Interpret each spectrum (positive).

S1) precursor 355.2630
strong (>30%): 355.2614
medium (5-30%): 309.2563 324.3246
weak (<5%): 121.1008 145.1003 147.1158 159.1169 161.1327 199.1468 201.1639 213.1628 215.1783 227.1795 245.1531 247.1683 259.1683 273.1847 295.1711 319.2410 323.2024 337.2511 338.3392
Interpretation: C24H35O2+; most likely C24H38O4 as [M+H-2H2O]+. No structure assigned. Estimated probability 0.91. Observed at 9.5 min.
Ranked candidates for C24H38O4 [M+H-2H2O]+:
- 12-Ketolithocholic acid, CC(CCC(=O)O)C1CCC2C3CCC4CC(O)CCC4(C)C3CC(=O)C12C (41%)
- CC(CC(O)C(=O)O)C1CCC2C3CCC4CCCCC4(C)C3CC(=O)C12C (5%)
- 7beta-Hydroxy-12-oxo-5beta-cholan-24-oic Acid, CC(CCC(=O)O)C1CCC2C3C(O)CC4CCCCC4(C)C3CC(=O)C12C (4%)
- CC(CCC(=O)O)C1CCC2C3CCC4CCCC(O)C4(C)C3CC(=O)C12C (3%)
- not listed (47%)
Peak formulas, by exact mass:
- m/z 121.1008 C9H13+
- m/z 145.1003 C11H13+
- m/z 147.1158 C11H15+
- m/z 161.1327 C12H17+
- m/z 199.1468 C15H19+
- m/z 213.1628 C16H21+
- m/z 215.1783 C16H23+
- m/z 245.1531 C16H21O2+
- m/z 259.1683 C17H23O2+
- m/z 309.2563 C23H33+
- m/z 319.2410 C24H31+
- m/z 337.2511 C24H33O+
- m/z 355.2614 C24H35O2+ (precursor)

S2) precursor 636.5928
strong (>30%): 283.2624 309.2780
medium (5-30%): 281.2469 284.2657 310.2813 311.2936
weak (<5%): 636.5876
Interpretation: C40H78NO4+; most likely C40H78NO4 as [M]+. No structure assigned. Likely class: Fatty Acyls. Estimated probability 0.87. Observed at 13.0 min.
Ranked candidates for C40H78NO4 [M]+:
- CCCCCCCCC=CCCCCCCCC(=O)OCC[N+](C)(C)CCOC(=O)CCCCCCCCCCCCCCC (in silico) (21%)
- not listed (79%)
Peak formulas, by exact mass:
- m/z 281.2469 C18H33O2+
- m/z 283.2624 C18H35O2+
- m/z 309.2780 C20H37O2+
- m/z 311.2936 C20H39O2+
- m/z 636.5876 C40H78NO4+ (precursor)

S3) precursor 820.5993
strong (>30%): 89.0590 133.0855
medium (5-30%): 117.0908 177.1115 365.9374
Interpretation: [M+NH4]+ of C40H82O15; a weak lead is CCCCCCCCCCCCOCCOCCOCCOCCOCCOCCOCCOCCOCCOCCOCCOCCOCCOCCO or something close to it. Estimated probability 0.50. Observed at 10.0 min.
Ranked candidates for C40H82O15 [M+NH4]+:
- CCCCCCCCCCCCOCCOCCOCCOCCOCCOCCOCCOCCOCCOCCOCCOCCOCCOCCO (28%)
- not listed (72%)
Peak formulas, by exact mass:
- m/z 89.0590 C4H9O2+
- m/z 117.0908 C6H13O2+
- m/z 133.0855 C6H13O3+
- m/z 177.1115 C8H17O4+

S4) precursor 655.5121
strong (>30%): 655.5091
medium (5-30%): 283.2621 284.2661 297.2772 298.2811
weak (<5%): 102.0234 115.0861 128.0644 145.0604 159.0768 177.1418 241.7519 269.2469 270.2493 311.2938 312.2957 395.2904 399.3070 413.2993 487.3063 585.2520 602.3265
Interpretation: Small ions: 145.0604 C5H9N2O3+, 115.0861 C5H11N2O+. Observed at 12.9 min.

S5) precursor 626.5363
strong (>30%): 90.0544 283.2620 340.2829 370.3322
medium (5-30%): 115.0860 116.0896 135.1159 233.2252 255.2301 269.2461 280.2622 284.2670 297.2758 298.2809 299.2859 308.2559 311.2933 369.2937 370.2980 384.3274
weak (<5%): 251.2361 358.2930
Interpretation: Tentative composition C37H72NO6+. Estimated probability 0.58. Observed at 13.9 min.
Peak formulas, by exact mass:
- m/z 135.1159 C10H15+
- m/z 233.2252 C17H29+
- m/z 251.2361 C17H31O+
- m/z 255.2301 C16H31O2+
- m/z 269.2461 C17H33O2+
- m/z 280.2622 C18H34NO+
- m/z 283.2620 C18H35O2+
- m/z 308.2559 C19H34NO2+
- m/z 311.2933 C20H39O2+
- m/z 340.2829 C20H38NO3+
- m/z 358.2930 C20H40NO4+

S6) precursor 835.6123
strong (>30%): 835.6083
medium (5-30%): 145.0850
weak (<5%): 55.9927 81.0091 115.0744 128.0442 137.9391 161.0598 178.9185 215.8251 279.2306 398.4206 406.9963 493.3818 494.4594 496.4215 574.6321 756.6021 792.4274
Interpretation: Small ions: 145.0850 C7H13O3+, 115.0744 C6H11O2+. Observed at 11.4 min.

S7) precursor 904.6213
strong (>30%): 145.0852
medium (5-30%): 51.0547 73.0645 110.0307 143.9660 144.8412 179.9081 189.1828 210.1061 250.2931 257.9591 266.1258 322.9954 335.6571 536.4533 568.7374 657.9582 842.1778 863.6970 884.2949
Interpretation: Small ions: 145.0852 C7H13O3+, 73.0645 C4H9O+. Observed at 10.4 min.

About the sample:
Source given for the study: environmental samples
MS platform: LTQ Orbitrap Elite
Material: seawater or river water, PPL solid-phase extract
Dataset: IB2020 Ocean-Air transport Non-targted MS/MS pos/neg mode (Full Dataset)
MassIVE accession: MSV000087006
